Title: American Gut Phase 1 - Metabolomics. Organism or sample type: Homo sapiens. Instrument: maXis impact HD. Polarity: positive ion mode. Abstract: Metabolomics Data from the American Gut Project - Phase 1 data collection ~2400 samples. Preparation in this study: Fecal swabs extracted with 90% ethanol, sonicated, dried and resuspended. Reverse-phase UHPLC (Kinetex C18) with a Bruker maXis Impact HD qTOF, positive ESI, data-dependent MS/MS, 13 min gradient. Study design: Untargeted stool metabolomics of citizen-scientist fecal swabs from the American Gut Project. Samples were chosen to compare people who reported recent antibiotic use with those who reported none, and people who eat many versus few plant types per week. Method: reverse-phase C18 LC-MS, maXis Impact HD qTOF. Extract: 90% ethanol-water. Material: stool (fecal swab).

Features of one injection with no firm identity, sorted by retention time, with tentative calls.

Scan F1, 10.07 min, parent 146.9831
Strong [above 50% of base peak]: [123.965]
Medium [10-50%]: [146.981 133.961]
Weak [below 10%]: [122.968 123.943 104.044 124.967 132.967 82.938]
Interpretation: Reads as inorganic or metal-containing ion. (p = 0.80)

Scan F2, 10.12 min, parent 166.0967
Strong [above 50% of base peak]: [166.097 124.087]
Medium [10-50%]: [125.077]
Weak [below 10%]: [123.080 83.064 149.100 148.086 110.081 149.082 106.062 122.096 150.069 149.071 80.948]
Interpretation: Neutral losses: C2H2O to 124.087. Low-mass fragments fit 124.087 C6H10N3+, 123.080 C8H11O+.

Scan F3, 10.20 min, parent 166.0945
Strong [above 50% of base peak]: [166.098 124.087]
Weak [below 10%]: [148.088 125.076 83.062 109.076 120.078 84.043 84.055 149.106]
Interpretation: Low-mass fragments fit 124.087 C6H10N3+.

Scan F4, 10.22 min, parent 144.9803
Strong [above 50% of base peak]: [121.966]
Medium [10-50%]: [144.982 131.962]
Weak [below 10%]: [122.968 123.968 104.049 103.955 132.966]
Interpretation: Reads as inorganic or metal-containing ion. (p = 0.80)

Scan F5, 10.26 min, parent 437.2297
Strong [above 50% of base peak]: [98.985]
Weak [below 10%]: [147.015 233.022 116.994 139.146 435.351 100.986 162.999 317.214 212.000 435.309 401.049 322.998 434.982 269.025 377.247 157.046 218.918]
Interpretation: Tentative formulas, best first: C20H38O8P+ (score 0.16, explains 35%).

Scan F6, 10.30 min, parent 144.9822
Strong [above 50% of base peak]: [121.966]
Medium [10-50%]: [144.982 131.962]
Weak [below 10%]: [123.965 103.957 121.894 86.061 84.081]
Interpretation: Reads as inorganic or metal-containing ion. (p = 0.80)

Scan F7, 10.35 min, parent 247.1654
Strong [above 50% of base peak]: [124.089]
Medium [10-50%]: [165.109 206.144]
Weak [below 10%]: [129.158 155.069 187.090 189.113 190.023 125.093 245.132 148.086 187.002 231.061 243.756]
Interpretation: Tentative composition C11H23N2O4+. A better scan would help confirm this. (p = 0.77).
Annotated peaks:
189.113 C9H17O4+ loss of C2H6N2

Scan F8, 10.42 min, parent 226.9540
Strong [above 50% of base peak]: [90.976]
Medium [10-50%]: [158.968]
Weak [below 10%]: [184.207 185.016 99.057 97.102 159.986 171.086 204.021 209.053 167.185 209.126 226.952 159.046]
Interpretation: Reads as salt cluster ion (C3H3O6Na4+). (p = 0.97)
